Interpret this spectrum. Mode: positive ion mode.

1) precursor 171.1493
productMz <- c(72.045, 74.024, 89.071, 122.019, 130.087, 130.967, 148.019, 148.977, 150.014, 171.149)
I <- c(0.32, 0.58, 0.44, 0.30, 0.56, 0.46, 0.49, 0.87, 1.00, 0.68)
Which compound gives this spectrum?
Tentative composition C9H19N2O+. A better scan would help confirm this. Much of the strong signal is not assigned to this ion. Eluted at 8.8 min.

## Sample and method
Source: Staphylococcus aureus
Acquired on: Q Exactive
Preparation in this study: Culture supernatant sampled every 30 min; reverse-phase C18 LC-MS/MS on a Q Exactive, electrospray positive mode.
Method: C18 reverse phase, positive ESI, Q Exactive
Medium: cation-adjusted Mueller-Hinton broth
Time: 30 min
Strain: USA300
Material: culture supernatant
Study: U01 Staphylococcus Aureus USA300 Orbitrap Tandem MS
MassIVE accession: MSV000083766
